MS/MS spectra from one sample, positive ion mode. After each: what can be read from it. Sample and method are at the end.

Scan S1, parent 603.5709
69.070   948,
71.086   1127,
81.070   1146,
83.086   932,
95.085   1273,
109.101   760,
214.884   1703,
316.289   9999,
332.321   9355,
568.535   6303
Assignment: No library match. Formula: undetermined. Losses from the precursor: H2O + NH3 to 568.535. Small ions: 109.101 C8H13+, 95.085 C7H11+, 83.086 C6H11+, 81.070 C6H9+, 71.086 C5H11+, 69.070 C5H9+.

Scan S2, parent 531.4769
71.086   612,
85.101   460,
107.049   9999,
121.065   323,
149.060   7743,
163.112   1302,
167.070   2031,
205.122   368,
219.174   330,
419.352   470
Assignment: [M+H]+ of C35H62O3; probably Irganox 1076, CCCCCCCCCCCCCCCCCCOC(=O)CCc1cc(C(C)(C)C)c(O)c(C(C)(C)C)c1 or a near isomer. Class: Fatty Acyls. (p = 0.77).
Assigned peaks: 419.352 C27H47O3+; 167.070 C9H11O3+; 163.112 C11H15O+; 149.060 C9H9O2+; 107.049 C7H7O+; 85.101 C6H13+; 71.086 C5H11+
Possible structures for C35H62O3 [M+H]+ (probability): Irganox 1076, CCCCCCCCCCCCCCCCCCOC(=O)CCc1cc(C(C)(C)C)c(O)c(C(C)(C)C)c1 (77%); octadecyl 3-[3,5-di(butan-2-yl)-4-hydroxyphenyl]propanoate, CCCCCCCCCCCCCCCCCCOC(=O)CCc1cc(C(C)CC)c(O)c(C(C)CC)c1 (4%); not listed (19%)

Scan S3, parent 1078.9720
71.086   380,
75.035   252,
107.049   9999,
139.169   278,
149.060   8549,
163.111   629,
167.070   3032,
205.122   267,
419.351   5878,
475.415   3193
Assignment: [2M+NH4]+ of C35H62O3; probably Irganox 1076, CCCCCCCCCCCCCCCCCCOC(=O)CCc1cc(C(C)(C)C)c(O)c(C(C)(C)C)c1 or a near isomer. Class: Fatty Acyls. This ion alone may not settle the call. (p = 0.78).
Assigned peaks: 475.415 C31H55O3+; 419.351 C27H47O3+; 167.070 C9H11O3+; 163.111 C11H15O+; 149.060 C9H9O2+; 107.049 C7H7O+

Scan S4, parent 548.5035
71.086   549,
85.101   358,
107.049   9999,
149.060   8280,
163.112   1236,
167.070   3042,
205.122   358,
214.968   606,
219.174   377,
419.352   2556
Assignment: [M+NH4]+ of C35H62O3; probably Irganox 1076, CCCCCCCCCCCCCCCCCCOC(=O)CCc1cc(C(C)(C)C)c(O)c(C(C)(C)C)c1 or a near isomer. (p = 0.82).
Assigned peaks: 419.352 C27H47O3+; 167.070 C9H11O3+; 163.112 C11H15O+; 149.060 C9H9O2+; 107.049 C7H7O+; 71.086 C5H11+
Possible structures for C35H62O3 [M+NH4]+ (probability): Irganox 1076, CCCCCCCCCCCCCCCCCCOC(=O)CCc1cc(C(C)(C)C)c(O)c(C(C)(C)C)c1 (82%); not listed (18%)

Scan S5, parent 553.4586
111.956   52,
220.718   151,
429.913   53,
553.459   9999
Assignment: Composition C35H62NaO3+; not identified further. This ion alone may not settle the call.

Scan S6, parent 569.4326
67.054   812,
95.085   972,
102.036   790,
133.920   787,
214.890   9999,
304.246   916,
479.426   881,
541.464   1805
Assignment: Composition C35H62KO3+; not identified further. This ion alone may not settle the call.

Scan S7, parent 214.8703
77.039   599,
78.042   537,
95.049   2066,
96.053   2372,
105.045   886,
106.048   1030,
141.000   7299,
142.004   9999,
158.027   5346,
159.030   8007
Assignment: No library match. Formula: undetermined.

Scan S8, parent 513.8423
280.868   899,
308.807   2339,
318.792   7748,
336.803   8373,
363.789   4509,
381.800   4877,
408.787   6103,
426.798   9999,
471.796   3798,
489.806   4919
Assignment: Reads as inorganic or metal-containing ion. (p = 0.80).

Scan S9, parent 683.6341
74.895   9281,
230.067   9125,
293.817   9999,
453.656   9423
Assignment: Reads as inorganic or metal-containing ion. (p = 0.65).

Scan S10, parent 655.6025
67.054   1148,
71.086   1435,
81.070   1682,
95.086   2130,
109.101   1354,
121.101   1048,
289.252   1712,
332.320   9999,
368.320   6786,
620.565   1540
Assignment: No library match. Formula: undetermined. Small ions: 121.101 C9H13+, 109.101 C8H13+, 95.086 C7H11+, 81.070 C6H9+, 71.086 C5H11+, 67.054 C5H7+.

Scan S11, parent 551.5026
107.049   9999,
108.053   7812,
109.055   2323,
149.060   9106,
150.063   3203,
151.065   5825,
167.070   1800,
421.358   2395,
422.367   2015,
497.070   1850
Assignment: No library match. Formula: undetermined. Small ions: 107.049 C7H7O+.

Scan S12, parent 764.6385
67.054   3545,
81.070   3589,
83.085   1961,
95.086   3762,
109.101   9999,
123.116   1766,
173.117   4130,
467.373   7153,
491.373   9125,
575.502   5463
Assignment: Best ion formula, uncertain: C46H86NO7+.
Assigned peaks: 491.373 C30H51O5+; 467.373 C28H51O5+; 173.117 C9H17O3+; 123.116 C9H15+; 109.101 C8H13+; 95.086 C7H11+; 83.085 C6H11+; 81.070 C6H9+; 67.054 C5H7+

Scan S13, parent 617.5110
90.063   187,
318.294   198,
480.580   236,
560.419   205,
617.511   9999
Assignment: Composition C37H70NaO5+; not identified further. This ion alone may not settle the call.

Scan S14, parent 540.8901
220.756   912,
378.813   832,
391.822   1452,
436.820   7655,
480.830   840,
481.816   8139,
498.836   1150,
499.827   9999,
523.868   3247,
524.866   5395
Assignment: Reads as inorganic or metal-containing ion. (p = 0.80).

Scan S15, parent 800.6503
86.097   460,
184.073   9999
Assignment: Likely the lipid PC O-38:2 (C46H90NO7P, [M+H]+). (p = 0.89).
Assigned peaks: 184.073 C5H15NO4P+; 86.097 C5H12N+

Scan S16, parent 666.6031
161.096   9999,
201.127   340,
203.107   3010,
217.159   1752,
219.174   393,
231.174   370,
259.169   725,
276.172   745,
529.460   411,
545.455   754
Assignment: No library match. Candidate ion formulas, none certain: C41H80NO5+ (score 0.66, explains 87%). Top candidate: [M+NH4]+ of C41H76O5. Assuming C41H80NO5+: fragments: 259.169 C17H23O2+, 217.159 C15H21O+, 203.107 C13H15O2+, 161.096 C11H13O+.

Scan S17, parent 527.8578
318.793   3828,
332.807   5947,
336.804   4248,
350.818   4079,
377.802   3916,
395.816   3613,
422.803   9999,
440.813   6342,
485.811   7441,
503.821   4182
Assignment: Reads as inorganic or metal-containing ion. (p = 0.80).

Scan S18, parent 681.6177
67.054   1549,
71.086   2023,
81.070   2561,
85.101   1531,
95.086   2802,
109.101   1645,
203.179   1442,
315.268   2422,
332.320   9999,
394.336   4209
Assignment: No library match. Formula: undetermined. Small ions: 109.101 C8H13+, 95.086 C7H11+, 85.101 C6H13+, 81.070 C6H9+, 71.086 C5H11+, 67.054 C5H7+.

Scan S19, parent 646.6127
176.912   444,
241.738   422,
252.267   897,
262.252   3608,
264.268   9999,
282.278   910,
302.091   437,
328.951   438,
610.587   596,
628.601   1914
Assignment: Best ion formula, uncertain: C42H80NO3+. The call may need more than this one scan. (p = 0.77).
Assigned peaks: 628.601 C42H78NO2+ (H2O lost); 264.268 C18H34N+; 262.252 C18H32N+

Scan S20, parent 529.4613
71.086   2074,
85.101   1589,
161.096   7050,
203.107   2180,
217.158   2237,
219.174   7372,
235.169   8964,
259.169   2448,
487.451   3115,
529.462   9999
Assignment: Best ion formula, uncertain: C35H61O3+. (p = 0.61).
Assigned peaks: 529.462 C35H61O3+ precursor; 487.451 C33H59O2+ (C2H2O lost); 259.169 C17H23O2+; 235.169 C15H23O2+; 219.174 C15H23O+; 217.158 C15H21O+; 203.107 C13H15O2+; 161.096 C11H13O+; 85.101 C6H13+; 71.086 C5H11+
Possible structures for C35H62O4 [M+H-H2O]+ (probability): CCCCCCCCCCCCCCCCCCOC(=O)CC(O)c1cc(C(C)(C)C)c(O)c(C(C)(C)C)c1 (30%); not listed (70%)

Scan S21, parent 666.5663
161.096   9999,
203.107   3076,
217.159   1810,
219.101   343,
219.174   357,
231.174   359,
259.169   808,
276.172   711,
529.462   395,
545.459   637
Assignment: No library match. Candidate ion formulas, none certain: C40H76NO6+ (score 0.87, explains 91%). Top candidate: [M+NH4]+ of C40H72O6. Assuming C40H76NO6+: assigned ions: 259.169 C17H23O2+, 217.159 C15H21O+, 203.107 C13H15O2+, 161.096 C11H13O+.

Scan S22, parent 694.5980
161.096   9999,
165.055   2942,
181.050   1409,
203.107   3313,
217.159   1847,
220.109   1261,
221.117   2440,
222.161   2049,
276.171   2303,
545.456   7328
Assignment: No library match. Formula: undetermined.

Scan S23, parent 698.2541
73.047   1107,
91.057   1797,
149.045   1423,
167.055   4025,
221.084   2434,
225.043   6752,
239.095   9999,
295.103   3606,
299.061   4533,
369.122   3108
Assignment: Reads as siloxane background ion. (p = 0.95).

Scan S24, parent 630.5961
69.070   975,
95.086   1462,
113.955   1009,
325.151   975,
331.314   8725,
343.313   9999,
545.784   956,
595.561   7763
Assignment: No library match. Formula: undetermined. Losses from the precursor: H2O + NH3 to 595.561. Small ions: 95.086 C7H11+, 69.070 C5H9+.

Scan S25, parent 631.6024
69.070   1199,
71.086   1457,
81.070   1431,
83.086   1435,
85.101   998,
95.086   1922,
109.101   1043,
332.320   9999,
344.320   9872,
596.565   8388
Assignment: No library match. Formula: undetermined. Losses from the precursor: H2O + NH3 to 596.565. Small ions: 109.101 C8H13+, 95.086 C7H11+, 85.101 C6H13+, 83.086 C6H11+, 81.070 C6H9+, 71.086 C5H11+, 69.070 C5H9+.

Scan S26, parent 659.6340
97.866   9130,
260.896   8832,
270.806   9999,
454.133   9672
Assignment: Reads as inorganic or metal-containing ion. (p = 0.65).

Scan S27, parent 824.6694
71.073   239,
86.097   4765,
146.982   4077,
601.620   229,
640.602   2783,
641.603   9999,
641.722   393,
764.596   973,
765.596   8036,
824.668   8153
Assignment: Likely the lipid SM 41:1;O2 (C46H93N2O6P, [M+Na]+). What was isolated is the M+1 isotope of that ion. (p = 0.86).

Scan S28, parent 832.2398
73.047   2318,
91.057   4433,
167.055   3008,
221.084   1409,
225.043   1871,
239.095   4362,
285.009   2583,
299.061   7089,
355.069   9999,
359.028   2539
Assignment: Reads as siloxane background ion. (p = 0.95).

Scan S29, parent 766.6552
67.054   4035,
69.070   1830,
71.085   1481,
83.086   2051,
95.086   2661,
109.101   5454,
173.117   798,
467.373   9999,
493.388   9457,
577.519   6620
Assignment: Best ion formula, uncertain: C46H88NO7+.
Assigned peaks: 577.519 C37H69O4+; 493.388 C30H53O5+; 467.373 C28H51O5+; 173.117 C9H17O3+; 109.101 C8H13+; 95.086 C7H11+; 83.086 C6H11+; 71.085 C5H11+; 69.070 C5H9+; 67.054 C5H7+

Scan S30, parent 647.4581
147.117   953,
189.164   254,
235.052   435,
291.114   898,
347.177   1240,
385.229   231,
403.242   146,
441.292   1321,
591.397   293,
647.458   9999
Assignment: Tentatively Irgafos 168, CC(C)(C)c1ccc(OP(Oc2ccc(C(C)(C)C)cc2C(C)(C)C)Oc2ccc(C(C)(C)C)cc2C(C)(C)C)c(C(C)(C)C)c1 (C42H63O3P, [M+H]+). Class: Benzene and substituted derivatives. (p = 0.62).
Assigned peaks: 647.458 C42H64O3P+ precursor; 591.397 C38H56O3P+ (C4H8 lost); 347.177 C20H28O3P+; 291.114 C16H20O3P+; 235.052 C12H12O3P+; 189.164 C14H21+; 147.117 C11H15+
Possible structures for C42H63O3P [M+H]+ (probability): Irgafos 168, CC(C)(C)c1ccc(OP(Oc2ccc(C(C)(C)C)cc2C(C)(C)C)Oc2ccc(C(C)(C)C)cc2C(C)(C)C)c(C(C)(C)C)c1 (62%); tris(3,5-ditert-butylphenyl) phosphite, CC(C)(C)c1cc(OP(Oc2cc(C(C)(C)C)cc(C(C)(C)C)c2)Oc2cc(C(C)(C)C)cc(C(C)(C)C)c2)cc(C(C)(C)C)c1 (4%); not listed (34%)
